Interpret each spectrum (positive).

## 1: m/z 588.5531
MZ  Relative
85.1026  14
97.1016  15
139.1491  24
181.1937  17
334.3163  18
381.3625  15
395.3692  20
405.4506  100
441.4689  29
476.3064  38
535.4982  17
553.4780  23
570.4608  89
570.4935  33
Fragments with one fitting formula: 139.1491 C10H19+, 97.1016 C7H13+. No confident formula. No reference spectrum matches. Eluted at 10.4 min.

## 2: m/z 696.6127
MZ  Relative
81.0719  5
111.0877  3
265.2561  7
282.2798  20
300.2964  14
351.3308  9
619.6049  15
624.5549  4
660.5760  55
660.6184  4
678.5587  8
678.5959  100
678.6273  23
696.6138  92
Reads as inorganic or metal-containing ion. Confidence 0.80. Eluted at 10.4 min.

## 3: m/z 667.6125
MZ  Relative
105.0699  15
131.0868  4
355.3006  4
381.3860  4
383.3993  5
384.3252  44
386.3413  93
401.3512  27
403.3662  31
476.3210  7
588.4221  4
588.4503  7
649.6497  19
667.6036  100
Tentative formulas, best first: C44H79N2O2+ (score 0.71, explains 68%). If C44H79N2O2+: assigned ions: 403.3662 C26H47N2O+, 386.3413 C26H44NO+, 384.3252 C26H42NO+. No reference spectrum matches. Eluted at 10.4 min.

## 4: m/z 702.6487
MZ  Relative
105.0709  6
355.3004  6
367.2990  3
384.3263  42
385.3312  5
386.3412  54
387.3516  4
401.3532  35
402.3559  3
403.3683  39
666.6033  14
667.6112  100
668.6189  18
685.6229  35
Mass differences fit NH3 to 685.6229, H2O + NH3 to 667.6112. Ion formula probably C44H84N3O3+. Another ion of the same compound would help confirm this. Confidence 0.83. Eluted at 10.4 min.

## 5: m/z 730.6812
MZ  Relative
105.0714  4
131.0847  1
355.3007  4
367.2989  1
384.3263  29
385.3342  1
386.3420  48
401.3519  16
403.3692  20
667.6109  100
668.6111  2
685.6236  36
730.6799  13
Mass differences fit C2H7N to 685.6236. Tentative formulas, best first: C44H93NO4P+ (score 0.09, explains 100%); C46H88N3O3+ (score 0.09, explains 96%). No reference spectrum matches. Eluted at 10.4 min.

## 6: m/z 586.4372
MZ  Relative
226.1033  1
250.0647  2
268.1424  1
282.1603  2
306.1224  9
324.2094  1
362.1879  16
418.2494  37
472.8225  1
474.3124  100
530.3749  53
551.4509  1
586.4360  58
Mass differences fit C4H8 to 530.3749. Assigned ions: 530.3749 C32H53NO3P+, 474.3124 C28H45NO3P+, 418.2494 C24H37NO3P+, 362.1879 C20H29NO3P+. Likely formula C36H60NO3P ([M+H]+, ion C36H61NO3P+). Class: Benzene and substituted derivatives. Confidence 0.82. Eluted at 10.4 min.
Ranked candidates for C36H60NO3P [M+H]+: CCCCN(CCCC)P(=O)(Oc1ccc(C(C)(C)C)cc1C(C)(C)C)Oc1ccc(C(C)(C)C)cc1C(C)(C)C (in silico): 0.11 | CC(C)(C)c1cc(C(C)(C)C)c(OP(N)(=O)Oc2c(C(C)(C)C)cc(C(C)(C)C)cc2C(C)(C)C)c(C(C)(C)C)c1 (in silico): 0.03 | something else: 0.86

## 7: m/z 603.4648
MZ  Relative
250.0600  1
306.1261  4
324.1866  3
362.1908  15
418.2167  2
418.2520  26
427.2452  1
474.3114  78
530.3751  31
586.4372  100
Mass differences fit NH3 to 586.4372. Ion formula probably C36H64N2O3P+. Another ion of the same compound would help confirm this. Confidence 0.81. Eluted at 10.4 min.

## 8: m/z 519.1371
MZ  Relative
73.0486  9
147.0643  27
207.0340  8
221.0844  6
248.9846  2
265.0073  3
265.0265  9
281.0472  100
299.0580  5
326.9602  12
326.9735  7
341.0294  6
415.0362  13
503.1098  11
Reads as siloxane background ion. Confidence 0.95. Eluted at 10.5 min.

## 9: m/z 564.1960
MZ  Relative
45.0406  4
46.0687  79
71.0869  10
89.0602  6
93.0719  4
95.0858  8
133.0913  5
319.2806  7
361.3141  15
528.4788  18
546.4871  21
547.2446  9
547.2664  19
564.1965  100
Reads as siloxane background ion. This scan alone may not settle the call. Confidence 0.93. Eluted at 10.5 min.

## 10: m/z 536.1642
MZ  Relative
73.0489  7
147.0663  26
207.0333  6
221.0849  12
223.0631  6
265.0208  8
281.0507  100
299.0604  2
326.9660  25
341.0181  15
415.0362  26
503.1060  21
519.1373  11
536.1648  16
Reads as siloxane background ion. Confidence 0.95. Eluted at 10.5 min.

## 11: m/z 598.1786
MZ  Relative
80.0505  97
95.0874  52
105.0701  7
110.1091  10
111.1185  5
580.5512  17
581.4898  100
Fragments with one fitting formula: 105.0701 C8H9+, 80.0505 C5H6N+. No confident formula. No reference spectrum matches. Eluted at 10.5 min.

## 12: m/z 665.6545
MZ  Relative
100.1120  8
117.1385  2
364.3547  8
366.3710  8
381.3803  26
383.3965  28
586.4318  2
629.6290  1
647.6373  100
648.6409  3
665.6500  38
Ion formula C42H85N2O3+; adduct and structure open. This scan alone may not settle the call. Eluted at 10.5 min.

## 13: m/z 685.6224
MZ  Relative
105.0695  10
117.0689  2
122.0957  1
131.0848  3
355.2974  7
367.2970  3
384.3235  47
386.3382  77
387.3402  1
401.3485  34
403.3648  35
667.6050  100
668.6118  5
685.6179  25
Ion formula probably C44H81N2O3+. Another ion of the same compound would help confirm this. Eluted at 10.5 min.

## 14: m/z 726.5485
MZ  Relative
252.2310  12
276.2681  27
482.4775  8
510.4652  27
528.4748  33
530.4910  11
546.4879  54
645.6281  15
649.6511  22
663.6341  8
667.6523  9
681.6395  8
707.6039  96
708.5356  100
Mass differences fit H2O to 708.5356, C6H12O6 to 546.4879. Assigned ions: 708.5356 C41H74NO8+, 546.4879 C35H64NO3+, 276.2681 C19H34N+, 252.2310 C16H30NO+. Likely formula C41H75NO9 ([M+H]+, ion C41H76NO9+). Confidence 0.95. Eluted at 10.5 min.

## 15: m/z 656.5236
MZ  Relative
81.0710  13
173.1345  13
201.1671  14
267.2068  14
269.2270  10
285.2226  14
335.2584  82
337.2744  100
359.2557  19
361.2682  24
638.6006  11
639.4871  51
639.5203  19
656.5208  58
Likely formula C41H66O5 ([M+NH4]+, ion C41H70NO5+). Class: Glycerolipids. This scan alone may not settle the call. Confidence 0.92. Eluted at 10.5 min.

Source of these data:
Instrument: TripleTOF 5600
Method: positive mode, TripleTOF 5600
Run type: pooled QC
Project: Nitrogen deposition soil samples
